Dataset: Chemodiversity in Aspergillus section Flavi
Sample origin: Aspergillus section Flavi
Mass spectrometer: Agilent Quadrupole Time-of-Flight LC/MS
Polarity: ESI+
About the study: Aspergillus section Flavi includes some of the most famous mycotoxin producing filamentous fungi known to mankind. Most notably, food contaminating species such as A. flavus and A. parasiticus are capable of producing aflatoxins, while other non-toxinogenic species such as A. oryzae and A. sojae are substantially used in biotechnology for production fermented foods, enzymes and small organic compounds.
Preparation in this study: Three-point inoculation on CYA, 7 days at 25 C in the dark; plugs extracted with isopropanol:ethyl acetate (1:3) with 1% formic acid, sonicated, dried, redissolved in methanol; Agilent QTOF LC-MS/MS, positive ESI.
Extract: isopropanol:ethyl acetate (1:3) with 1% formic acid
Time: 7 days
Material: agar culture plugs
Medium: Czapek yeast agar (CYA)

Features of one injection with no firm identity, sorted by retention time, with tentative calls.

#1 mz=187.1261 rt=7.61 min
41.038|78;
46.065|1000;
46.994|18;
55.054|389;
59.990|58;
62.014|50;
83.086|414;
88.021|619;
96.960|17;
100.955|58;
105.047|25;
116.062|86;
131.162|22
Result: Likely 3-cyclohexyl-1,1-dimethylthiourea, CN(C)C(=S)NC1CCCCC1 (C9H18N2S, [M+H]+). Confidence 0.78.
Peak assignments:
  41.038: C3H5+ (C6H14N2S lost)
  46.065: C2H8N+ (C7H11NS lost)
  55.054: C4H7+ (C5H12N2S lost)
  59.990: CH2NS+ (C8H17N lost)
  83.086: C6H11+ (piece *C1CCCCC1)
  88.021: C3H6NS+ (C6H13N lost)
Chance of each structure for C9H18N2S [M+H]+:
  3-cyclohexyl-1,1-dimethylthiourea, CN(C)C(=S)NC1CCCCC1: 78%
  not listed: 22%

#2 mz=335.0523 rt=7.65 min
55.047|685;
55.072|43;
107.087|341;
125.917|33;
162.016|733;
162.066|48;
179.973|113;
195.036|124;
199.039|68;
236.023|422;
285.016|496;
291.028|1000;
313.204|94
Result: Best ion formula, uncertain: C17H12NaO6+.

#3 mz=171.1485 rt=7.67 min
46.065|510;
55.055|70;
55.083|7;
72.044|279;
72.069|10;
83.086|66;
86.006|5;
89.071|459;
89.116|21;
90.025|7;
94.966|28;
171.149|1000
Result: Likely 3-Cyclohexyl-1,1-dimethylurea, CN(C)C(=O)NC1CCCCC1 (C9H18N2O, [M+H]+). Likely class: Organic carbonic acids and derivatives. Confidence 0.74.
Peak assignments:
  46.065: C2H8N+ (C7H11NO lost)
  72.044: C3H6NO+ (C6H13N lost)
  83.086: C6H11+ (piece *C1CCCCC1)
  89.071: C3H9N2O+ (C6H10 lost)
  171.149: C9H19N2O+ precursor
Chance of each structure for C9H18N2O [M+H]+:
  3-Cyclohexyl-1,1-dimethylurea, CN(C)C(=O)NC1CCCCC1: 74%
  not listed: 26%

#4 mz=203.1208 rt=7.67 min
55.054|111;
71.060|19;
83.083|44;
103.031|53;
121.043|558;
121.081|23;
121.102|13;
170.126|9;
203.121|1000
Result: Ion C9H19N2OS+, likely [M+H]+ of C9H18N2OS; structure open. Confidence 0.86.
Peak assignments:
  55.054: C4H7+ (C5H12N2OS lost)
  121.043: C3H9N2OS+ (C6H10 lost)
  203.121: C9H19N2OS+ precursor

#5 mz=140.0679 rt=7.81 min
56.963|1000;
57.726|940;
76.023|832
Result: Best ion formula, uncertain: C5H11NNaO2+. This scan alone may not settle the call. Some main peaks are unassigned, so the spectrum may be mixed.

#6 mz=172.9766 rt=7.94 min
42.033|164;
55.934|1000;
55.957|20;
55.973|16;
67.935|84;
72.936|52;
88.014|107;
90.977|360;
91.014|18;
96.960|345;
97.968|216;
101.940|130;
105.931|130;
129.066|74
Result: Reads as inorganic or metal-containing ion. Confidence 0.80.

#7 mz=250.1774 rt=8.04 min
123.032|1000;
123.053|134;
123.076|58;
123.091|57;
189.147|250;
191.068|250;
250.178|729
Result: Ion formula C13H25NNaO2+; adduct and structure open. Another ion of the same compound would help confirm this.

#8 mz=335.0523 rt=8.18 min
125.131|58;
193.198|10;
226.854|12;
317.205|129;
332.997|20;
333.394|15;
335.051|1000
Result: Best ion formula, uncertain: C17H12NaO6+. This scan alone may not settle the call.

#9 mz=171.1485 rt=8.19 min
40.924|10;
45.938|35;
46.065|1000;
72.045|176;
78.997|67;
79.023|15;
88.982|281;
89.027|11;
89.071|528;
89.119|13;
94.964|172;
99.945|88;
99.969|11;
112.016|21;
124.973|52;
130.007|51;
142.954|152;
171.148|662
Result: Ion C9H19N2O+, likely [M+H]+ of C9H18N2O; structure open. This scan alone may not settle the call. Confidence 0.92.
Peak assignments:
  46.065: C2H8N+ (C7H11NO lost)
  72.045: C3H6NO+ (C6H13N lost)
  89.071: C3H9N2O+ (C6H10 lost)
  171.148: C9H19N2O+ precursor
Chance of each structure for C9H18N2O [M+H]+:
  3-Cyclohexyl-1,1-dimethylurea, CN(C)C(=O)NC1CCCCC1: 35%
  not listed: 65%

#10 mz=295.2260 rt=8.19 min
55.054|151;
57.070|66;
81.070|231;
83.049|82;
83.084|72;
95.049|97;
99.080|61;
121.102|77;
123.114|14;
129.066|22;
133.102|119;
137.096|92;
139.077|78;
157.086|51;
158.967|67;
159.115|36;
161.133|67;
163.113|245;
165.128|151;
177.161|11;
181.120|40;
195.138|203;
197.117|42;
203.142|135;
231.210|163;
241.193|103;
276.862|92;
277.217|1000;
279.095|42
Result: Ion formula C18H31O3+; adduct and structure open.

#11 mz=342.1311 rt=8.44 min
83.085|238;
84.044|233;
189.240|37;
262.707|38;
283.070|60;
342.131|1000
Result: Best ion formula, uncertain: C17H21NNaO5+. Confidence 0.54.
Peak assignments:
  83.085: C6H11+
  84.044: C4H6NO+
  342.131: C17H21NNaO5+ precursor
Chance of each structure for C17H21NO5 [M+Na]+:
  proquinolate, COC(=O)c1cnc2cc(OC(C)C)c(OC(C)C)cc2c1O: 14%
  not listed: 86%

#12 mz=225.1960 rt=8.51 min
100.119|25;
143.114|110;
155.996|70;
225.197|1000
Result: Best ion formula, uncertain: C13H25N2O+.

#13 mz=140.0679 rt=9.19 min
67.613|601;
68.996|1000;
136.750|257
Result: Best ion formula, uncertain: C5H11NNaO2+. This scan alone may not settle the call.

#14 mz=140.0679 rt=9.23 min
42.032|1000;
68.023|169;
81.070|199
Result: Best ion formula, uncertain: C5H11NNaO2+. This scan alone may not settle the call. Some main peaks are unassigned, so the spectrum may be mixed.

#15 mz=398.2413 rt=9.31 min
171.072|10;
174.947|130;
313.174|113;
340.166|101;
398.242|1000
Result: Best ion formula, uncertain: C23H32N3O3+. This scan alone may not settle the call.

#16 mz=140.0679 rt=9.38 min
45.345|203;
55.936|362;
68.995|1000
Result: Ion C5H11NNaO2+, likely [M+Na]+ of C5H11NO2; structure open. This scan alone may not settle the call. Confidence 0.70.
Peak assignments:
  68.995: CH2NaO2+ (C4H9N lost)
Chance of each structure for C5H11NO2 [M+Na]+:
  VALINE, CC(C)C(N)C(=O)O: 18%
  Isovaline, CCC(C)(N)C(=O)O: 9%
  CNC(C)(C)C(=O)O: 7%
  not listed: 66%
